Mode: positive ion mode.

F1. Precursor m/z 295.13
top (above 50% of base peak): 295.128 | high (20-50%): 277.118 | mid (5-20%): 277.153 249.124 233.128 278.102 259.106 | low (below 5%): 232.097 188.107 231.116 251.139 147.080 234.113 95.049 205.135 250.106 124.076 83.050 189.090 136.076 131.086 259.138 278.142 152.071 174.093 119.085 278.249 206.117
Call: By mass alone: 124.076 C7H10NO+, 95.049 C6H7O+, 83.050 C5H7O+. Formula: undetermined. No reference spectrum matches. Elutes at 2.3 min.

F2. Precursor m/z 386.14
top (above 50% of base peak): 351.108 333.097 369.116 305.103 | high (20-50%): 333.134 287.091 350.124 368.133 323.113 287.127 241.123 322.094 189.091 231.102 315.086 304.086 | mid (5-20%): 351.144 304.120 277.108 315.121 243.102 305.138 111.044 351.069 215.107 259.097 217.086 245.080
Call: By mass alone: 111.044 C6H7O2+. Formula: undetermined. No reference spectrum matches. Elutes at 2.8 min.

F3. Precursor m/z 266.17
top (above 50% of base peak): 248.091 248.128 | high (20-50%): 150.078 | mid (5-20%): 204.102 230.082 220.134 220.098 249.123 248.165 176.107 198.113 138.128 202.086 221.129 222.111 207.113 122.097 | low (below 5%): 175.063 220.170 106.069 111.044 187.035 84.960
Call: By mass alone: 138.128 C9H16N+, 122.097 C8H12N+. Formula: undetermined. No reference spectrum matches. Elutes at 2.2 min.

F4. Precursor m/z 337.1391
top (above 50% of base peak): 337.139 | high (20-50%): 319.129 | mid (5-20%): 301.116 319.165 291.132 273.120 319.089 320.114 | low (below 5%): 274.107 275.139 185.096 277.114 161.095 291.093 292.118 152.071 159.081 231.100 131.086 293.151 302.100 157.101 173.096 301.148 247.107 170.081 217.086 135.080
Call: By mass alone: 157.101 C12H13+, 152.071 C8H10NO2+, 131.086 C10H11+. Formula: undetermined. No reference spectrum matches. Elutes at 2.6 min.

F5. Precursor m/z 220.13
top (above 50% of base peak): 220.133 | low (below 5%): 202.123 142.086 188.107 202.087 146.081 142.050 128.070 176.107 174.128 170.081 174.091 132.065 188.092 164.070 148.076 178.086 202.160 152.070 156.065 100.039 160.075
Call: By mass alone: 146.081 C6H12NO3+, 142.086 C7H12NO2+, 132.065 C5H10NO3+, 128.070 C6H10NO2+, 100.039 C4H6NO2+. Formula: undetermined. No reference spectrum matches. Elutes at 2.6 min.

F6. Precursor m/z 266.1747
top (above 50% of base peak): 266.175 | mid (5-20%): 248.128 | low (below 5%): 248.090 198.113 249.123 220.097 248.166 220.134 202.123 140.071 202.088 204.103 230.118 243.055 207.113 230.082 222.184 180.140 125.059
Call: By mass alone: 140.071 C7H10NO2+. Formula: undetermined. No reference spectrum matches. Elutes at 2.4 min.

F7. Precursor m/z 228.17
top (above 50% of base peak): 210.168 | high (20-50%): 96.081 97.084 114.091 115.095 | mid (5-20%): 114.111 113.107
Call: By mass alone: 114.091 C6H12NO+, 113.107 C6H13N2+, 96.081 C6H10N+. Formula: undetermined. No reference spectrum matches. Elutes at 2.6 min.

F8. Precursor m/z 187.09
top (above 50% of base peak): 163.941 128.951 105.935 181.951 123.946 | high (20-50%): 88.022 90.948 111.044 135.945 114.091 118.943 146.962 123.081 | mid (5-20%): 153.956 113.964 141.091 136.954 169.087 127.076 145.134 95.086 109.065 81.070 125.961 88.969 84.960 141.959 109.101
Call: By mass alone: 123.081 C8H11O+, 114.091 C6H12NO+, 109.101 C8H13+, 109.065 C7H9O+, 95.086 C7H11+, 81.070 C6H9+. Formula: undetermined. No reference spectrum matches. Elutes at 2.2 min.

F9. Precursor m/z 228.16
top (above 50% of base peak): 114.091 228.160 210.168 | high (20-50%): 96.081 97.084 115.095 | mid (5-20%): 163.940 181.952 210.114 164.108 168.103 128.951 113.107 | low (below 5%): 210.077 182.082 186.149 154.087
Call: By mass alone: 114.091 C6H12NO+, 96.081 C6H10N+. Formula: undetermined. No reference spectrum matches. Elutes at 2.5 min.

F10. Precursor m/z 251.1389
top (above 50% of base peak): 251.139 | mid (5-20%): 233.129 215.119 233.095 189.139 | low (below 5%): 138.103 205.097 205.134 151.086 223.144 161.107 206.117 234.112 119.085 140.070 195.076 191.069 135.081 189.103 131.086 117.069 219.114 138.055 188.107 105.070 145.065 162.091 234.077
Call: By mass alone: 161.107 C10H13N2+, 151.086 C8H11N2O+, 140.070 C7H10NO2+, 135.081 C9H11O+, 131.086 C10H11+, 119.085 C9H11+, 117.069 C9H9+. Formula: undetermined. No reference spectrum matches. Elutes at 2.3 min.

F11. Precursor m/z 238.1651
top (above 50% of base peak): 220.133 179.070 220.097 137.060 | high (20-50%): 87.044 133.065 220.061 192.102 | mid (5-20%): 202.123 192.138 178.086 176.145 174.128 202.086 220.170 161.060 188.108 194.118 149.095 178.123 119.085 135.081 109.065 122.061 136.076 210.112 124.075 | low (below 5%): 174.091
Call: Formula: undetermined. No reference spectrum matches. Elutes at 2.8 min.

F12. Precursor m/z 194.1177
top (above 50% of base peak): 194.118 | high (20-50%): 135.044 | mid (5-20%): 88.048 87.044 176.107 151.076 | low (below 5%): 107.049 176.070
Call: By mass alone: 151.076 C9H11O2+, 107.049 C7H7O+, 87.044 C4H7O2+. Formula: undetermined. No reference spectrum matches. Elutes at 2.7 min.

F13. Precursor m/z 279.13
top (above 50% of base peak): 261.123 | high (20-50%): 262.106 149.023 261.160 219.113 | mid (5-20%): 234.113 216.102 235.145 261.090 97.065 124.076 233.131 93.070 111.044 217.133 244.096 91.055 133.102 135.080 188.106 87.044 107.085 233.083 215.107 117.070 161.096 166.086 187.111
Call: By mass alone: 124.076 C7H10NO+, 111.044 C6H7O2+, 107.085 C8H11+, 97.065 C6H9O+, 93.070 C7H9+, 91.055 C7H7+, 87.044 C4H7O2+. Formula: undetermined. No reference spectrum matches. Elutes at 2.4 min.

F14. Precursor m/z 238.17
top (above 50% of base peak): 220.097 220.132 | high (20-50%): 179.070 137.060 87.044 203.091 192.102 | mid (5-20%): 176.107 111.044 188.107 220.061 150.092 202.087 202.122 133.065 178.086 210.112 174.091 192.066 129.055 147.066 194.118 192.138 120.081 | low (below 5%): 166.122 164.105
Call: Formula: undetermined. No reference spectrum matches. Elutes at 2.7 min.

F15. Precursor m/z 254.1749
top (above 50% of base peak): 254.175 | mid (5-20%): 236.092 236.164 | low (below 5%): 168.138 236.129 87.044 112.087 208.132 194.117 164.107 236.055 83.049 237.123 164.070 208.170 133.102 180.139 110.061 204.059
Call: By mass alone: 168.138 C10H18NO+, 164.107 C10H14NO+, 133.102 C10H13+, 110.061 C6H8NO+, 87.044 C4H7O2+, 83.049 C5H7O+. Formula: undetermined. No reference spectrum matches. Elutes at 2.3 min.

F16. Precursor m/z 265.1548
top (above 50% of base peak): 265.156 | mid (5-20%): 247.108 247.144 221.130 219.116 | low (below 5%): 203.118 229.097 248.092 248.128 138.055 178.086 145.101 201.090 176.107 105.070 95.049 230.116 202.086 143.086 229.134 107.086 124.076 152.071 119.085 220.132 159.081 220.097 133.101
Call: By mass alone: 152.071 C8H10NO2+, 145.101 C11H13+, 143.086 C11H11+, 138.055 C7H8NO2+, 133.101 C10H13+, 124.076 C7H10NO+, 119.085 C9H11+, 107.086 C8H11+, 105.070 C8H9+, 95.049 C6H7O+. Formula: undetermined. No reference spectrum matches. Elutes at 2.8 min.

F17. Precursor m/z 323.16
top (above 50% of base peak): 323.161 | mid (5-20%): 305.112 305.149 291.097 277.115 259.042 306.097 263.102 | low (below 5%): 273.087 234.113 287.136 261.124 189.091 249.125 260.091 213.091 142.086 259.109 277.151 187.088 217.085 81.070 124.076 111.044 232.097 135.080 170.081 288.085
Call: By mass alone: 142.086 C7H12NO2+, 135.080 C9H11O+, 124.076 C7H10NO+, 111.044 C6H7O2+, 81.070 C6H9+. Formula: undetermined. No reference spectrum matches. Elutes at 2.7 min.

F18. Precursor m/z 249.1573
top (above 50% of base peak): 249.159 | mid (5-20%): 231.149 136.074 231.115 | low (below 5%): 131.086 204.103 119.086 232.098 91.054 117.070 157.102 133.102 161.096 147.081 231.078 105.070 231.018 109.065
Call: Formula: undetermined. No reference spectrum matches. Elutes at 2.7 min.

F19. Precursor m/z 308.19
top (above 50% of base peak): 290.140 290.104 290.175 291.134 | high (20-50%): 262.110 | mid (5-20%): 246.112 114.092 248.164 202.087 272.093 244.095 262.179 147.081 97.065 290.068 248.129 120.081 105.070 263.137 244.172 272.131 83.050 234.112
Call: By mass alone: 120.081 C8H10N+, 114.092 C6H12NO+, 105.070 C8H9+, 97.065 C6H9O+, 83.050 C5H7O+. Formula: undetermined. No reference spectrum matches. Elutes at 2.7 min.

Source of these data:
Source given for the study: environmental samples
Mass spectrometer: Q Exactive
Run details: setting: coral reef; material: coral reef seawater dissolved organic matter; extract: PPL solid phase extraction
Study: Coral Reef DOM - HRAMP
Keywords: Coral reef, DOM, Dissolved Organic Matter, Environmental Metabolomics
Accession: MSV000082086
